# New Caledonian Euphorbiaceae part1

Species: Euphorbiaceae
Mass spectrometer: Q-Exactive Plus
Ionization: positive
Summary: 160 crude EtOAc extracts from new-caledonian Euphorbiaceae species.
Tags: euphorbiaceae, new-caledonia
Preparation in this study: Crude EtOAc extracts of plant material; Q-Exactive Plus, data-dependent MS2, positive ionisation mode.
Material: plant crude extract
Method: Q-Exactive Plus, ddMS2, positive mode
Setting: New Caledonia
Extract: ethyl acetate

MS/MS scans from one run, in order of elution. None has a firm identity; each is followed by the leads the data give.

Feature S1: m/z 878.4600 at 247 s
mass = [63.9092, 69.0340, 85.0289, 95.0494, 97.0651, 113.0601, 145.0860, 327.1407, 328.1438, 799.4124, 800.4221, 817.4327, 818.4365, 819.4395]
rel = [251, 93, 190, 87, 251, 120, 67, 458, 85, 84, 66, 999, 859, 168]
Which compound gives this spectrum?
Ion C44H70NaO16+, likely [M+Na]+ of C44H70O16; structure open. Likely class: Steroids and steroid derivatives. What was isolated is the M+1 isotope of that ion.

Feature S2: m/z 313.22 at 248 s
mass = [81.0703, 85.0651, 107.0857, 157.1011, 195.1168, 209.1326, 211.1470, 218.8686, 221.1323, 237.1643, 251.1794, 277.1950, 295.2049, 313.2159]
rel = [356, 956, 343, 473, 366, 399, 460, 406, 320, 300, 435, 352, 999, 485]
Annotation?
Low-mass fragments fit 107.0857 C8H11+, 85.0651 C5H9O+, 81.0703 C6H9+.

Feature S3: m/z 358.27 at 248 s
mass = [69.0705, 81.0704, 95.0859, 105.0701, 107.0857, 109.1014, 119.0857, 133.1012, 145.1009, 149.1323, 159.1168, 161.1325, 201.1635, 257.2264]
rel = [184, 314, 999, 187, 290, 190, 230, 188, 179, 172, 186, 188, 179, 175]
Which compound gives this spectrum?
Low-mass fragments fit 161.1325 C12H17+, 149.1323 C11H17+, 145.1009 C11H13+, 119.0857 C9H11+, 109.1014 C8H13+, 107.0857 C8H11+, 105.0701 C8H9+, 95.0859 C7H11+, 81.0704 C6H9+, 69.0705 C5H9+.

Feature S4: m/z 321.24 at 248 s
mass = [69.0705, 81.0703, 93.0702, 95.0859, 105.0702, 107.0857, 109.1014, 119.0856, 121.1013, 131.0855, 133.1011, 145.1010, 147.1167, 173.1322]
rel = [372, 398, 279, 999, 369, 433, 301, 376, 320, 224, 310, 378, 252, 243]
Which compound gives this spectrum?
Low-mass fragments fit 119.0856 C9H11+, 109.1014 C8H13+, 107.0857 C8H11+, 105.0702 C8H9+, 95.0859 C7H11+, 93.0702 C7H9+, 81.0703 C6H9+, 69.0705 C5H9+.

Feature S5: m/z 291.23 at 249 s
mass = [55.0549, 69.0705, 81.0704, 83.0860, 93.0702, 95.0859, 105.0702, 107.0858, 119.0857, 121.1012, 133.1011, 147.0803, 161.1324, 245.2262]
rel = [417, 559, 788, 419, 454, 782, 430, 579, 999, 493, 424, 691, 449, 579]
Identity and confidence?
Low-mass fragments fit 161.1324 C12H17+, 95.0859 C7H11+, 83.0860 C6H11+, 81.0704 C6H9+, 69.0705 C5H9+.

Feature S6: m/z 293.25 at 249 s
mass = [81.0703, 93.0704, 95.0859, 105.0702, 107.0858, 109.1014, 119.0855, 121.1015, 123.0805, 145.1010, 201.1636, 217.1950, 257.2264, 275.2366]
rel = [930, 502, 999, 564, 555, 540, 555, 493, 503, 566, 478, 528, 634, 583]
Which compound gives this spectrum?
Low-mass fragments fit 93.0704 C7H9+, 81.0703 C6H9+.

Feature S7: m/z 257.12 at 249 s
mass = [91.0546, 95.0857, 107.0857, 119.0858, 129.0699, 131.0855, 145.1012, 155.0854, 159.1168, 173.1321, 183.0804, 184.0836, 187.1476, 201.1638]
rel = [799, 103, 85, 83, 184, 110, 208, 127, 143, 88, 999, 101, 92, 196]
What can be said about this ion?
Low-mass fragments fit 119.0858 C9H11+, 107.0857 C8H11+, 95.0857 C7H11+, 91.0546 C7H7+.

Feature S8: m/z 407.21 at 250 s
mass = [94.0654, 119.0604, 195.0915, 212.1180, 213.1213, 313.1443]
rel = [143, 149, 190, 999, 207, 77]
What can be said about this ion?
Low-mass fragments fit 119.0604 C7H7N2+, 94.0654 C6H8N+.

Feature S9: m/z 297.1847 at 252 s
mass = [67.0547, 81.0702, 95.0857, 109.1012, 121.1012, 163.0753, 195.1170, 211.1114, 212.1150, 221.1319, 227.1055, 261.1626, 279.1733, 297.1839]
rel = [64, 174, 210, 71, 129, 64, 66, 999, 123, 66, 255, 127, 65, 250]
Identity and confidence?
Low-mass fragments fit 109.1012 C8H13+, 95.0857 C7H11+, 81.0702 C6H9+, 67.0547 C5H7+.

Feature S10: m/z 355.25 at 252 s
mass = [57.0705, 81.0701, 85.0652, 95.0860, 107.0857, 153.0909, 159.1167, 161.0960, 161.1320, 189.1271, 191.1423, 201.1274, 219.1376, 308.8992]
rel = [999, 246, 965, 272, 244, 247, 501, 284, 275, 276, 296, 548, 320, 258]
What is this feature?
Low-mass fragments fit 107.0857 C8H11+, 95.0860 C7H11+, 85.0652 C5H9O+, 81.0701 C6H9+, 57.0705 C4H9+.

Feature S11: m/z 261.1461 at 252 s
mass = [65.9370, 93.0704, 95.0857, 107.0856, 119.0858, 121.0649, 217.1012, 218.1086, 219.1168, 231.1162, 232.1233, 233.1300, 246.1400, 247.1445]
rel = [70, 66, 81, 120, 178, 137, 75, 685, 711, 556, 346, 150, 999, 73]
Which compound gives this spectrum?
Low-mass fragments fit 121.0649 C8H9O+, 119.0858 C9H11+, 107.0856 C8H11+, 95.0857 C7H11+, 93.0704 C7H9+.

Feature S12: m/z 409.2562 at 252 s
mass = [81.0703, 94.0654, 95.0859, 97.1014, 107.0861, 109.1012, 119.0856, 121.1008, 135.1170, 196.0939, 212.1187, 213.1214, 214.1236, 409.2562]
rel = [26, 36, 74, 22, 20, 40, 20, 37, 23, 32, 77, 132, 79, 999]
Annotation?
Low-mass fragments fit 119.0856 C9H11+, 109.1012 C8H13+, 107.0861 C8H11+, 97.1014 C7H13+, 95.0859 C7H11+, 94.0654 C6H8N+, 81.0703 C6H9+.

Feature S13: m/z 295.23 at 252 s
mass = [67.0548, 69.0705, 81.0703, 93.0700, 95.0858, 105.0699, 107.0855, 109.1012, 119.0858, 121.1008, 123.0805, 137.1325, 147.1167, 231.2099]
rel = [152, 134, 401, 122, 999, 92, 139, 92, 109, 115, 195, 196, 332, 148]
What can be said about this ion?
Low-mass fragments fit 95.0858 C7H11+, 93.0700 C7H9+, 81.0703 C6H9+, 69.0705 C5H9+, 67.0548 C5H7+.

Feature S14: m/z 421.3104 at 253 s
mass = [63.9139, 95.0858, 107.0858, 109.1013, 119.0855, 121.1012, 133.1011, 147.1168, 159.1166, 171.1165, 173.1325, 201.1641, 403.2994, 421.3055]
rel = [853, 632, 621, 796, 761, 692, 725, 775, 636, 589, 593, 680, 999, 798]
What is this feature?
Low-mass fragments fit 173.1325 C13H17+, 171.1165 C13H15+, 159.1166 C12H15+, 147.1168 C11H15+, 119.0855 C9H11+, 109.1013 C8H13+, 107.0858 C8H11+, 95.0858 C7H11+.

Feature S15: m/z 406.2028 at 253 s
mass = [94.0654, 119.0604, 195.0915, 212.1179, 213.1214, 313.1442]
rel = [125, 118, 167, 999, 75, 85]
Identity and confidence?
Low-mass fragments fit 119.0604 C7H7N2+, 94.0654 C6H8N+.

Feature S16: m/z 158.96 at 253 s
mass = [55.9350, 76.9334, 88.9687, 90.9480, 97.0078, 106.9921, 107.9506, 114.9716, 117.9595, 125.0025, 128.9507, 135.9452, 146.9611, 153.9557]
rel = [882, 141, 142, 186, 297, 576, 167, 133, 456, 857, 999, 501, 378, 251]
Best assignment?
Likely inorganic or metal-containing ion.

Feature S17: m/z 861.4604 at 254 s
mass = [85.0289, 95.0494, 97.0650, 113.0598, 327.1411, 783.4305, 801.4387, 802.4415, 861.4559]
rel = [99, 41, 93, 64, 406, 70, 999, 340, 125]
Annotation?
Low-mass fragments fit 113.0598 C6H9O2+, 97.0650 C6H9O+, 85.0289 C4H5O2+.

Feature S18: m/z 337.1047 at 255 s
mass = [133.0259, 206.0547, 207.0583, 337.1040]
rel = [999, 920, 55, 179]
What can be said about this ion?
No annotation.

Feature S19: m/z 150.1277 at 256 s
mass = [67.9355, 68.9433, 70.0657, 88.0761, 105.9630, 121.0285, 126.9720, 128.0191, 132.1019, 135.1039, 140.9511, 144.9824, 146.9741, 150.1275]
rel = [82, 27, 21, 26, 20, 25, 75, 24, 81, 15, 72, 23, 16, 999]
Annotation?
Low-mass fragments fit 70.0657 C4H8N+.

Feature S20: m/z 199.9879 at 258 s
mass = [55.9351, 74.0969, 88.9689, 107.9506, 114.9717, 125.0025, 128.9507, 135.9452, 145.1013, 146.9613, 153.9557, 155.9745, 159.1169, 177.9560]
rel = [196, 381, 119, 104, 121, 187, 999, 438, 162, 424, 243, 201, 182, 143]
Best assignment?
Reads as iron adduct ion (FeC5H8N2O3+).

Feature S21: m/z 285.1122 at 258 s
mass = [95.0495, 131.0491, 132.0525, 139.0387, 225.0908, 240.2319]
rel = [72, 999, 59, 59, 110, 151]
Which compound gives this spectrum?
Low-mass fragments fit 95.0495 C6H7O+.

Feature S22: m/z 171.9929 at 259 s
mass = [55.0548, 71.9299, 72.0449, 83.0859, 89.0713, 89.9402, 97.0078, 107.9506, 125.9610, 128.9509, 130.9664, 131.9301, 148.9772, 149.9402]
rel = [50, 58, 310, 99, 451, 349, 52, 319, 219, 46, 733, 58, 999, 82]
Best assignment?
Likely inorganic or metal-containing ion.

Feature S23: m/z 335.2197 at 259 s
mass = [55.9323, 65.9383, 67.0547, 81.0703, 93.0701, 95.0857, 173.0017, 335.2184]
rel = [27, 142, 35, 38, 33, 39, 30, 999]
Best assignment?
Low-mass fragments fit 95.0857 C7H11+, 93.0701 C7H9+, 81.0703 C6H9+, 67.0547 C5H7+.

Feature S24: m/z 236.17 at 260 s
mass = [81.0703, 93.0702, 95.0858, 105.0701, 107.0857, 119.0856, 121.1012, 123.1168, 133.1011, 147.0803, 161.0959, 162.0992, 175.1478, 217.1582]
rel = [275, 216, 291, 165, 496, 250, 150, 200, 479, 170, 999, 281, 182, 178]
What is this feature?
No confident match or formula.

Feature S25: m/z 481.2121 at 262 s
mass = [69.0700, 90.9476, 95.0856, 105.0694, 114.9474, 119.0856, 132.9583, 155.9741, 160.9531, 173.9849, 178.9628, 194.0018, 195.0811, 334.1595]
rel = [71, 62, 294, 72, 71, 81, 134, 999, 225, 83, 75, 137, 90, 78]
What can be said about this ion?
Low-mass fragments fit 119.0856 C9H11+, 95.0856 C7H11+, 69.0700 C5H9+.

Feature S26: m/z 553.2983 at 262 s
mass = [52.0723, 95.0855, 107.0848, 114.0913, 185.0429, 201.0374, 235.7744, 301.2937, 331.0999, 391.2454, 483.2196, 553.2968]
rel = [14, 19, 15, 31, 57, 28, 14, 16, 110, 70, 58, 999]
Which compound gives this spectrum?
Low-mass fragments fit 114.0913 C6H12NO+, 95.0855 C7H11+.

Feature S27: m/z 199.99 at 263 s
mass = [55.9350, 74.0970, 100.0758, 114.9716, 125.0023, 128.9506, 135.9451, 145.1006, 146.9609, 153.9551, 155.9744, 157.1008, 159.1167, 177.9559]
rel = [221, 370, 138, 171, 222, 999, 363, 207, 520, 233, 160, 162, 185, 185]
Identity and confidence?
Reads as iron adduct ion (FeC4H13O3Cl+).

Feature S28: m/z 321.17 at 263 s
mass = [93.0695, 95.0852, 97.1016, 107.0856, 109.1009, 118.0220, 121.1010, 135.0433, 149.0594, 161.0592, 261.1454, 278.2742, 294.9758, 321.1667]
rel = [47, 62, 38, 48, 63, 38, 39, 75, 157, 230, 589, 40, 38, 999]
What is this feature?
Low-mass fragments fit 109.1009 C8H13+, 107.0856 C8H11+, 97.1016 C7H13+, 95.0852 C7H11+, 93.0695 C7H9+.

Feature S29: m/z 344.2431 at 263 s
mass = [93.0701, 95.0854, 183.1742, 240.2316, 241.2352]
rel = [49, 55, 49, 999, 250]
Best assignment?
Low-mass fragments fit 95.0854 C7H11+.
